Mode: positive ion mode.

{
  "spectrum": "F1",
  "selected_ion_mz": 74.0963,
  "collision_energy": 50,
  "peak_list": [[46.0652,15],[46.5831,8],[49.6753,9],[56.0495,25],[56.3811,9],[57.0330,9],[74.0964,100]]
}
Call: Ion formula C4H12N+; adduct and structure open. Eluted at 372 s.

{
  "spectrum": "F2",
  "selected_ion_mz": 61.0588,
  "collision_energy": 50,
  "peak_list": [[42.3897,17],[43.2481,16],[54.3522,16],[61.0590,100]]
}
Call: Ion formula CH6N3+; adduct and structure open. What was isolated is the M+1 isotope of that ion. The spectrum may be mixed. Eluted at 374 s.

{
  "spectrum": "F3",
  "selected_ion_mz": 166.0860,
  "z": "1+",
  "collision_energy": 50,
  "peak_list": [[49.6864,4],[59.7031,4],[92.4133,4],[93.2492,4],[103.0546,12,"C8H7+ (CH5NO2 lost)"],[120.0806,100,"C8H10N+ phenylalanine immonium"],[138.3709,5]]
}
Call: Likely Phenylalanine, NC(Cc1ccccc1)C(=O)O (C9H11NO2, [M+H]+). Likely class: Carboxylic acids and derivatives. This scan alone may not settle the call. Estimated probability 0.89. Eluted at 372 s.
Structure candidates for C9H11NO2 [M+H]+, most likely first: Phenylalanine, NC(Cc1ccccc1)C(=O)O (89%); none of these (11%)

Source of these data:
Mass spectrometer: Thermo Orbitrap Exploris 240
Run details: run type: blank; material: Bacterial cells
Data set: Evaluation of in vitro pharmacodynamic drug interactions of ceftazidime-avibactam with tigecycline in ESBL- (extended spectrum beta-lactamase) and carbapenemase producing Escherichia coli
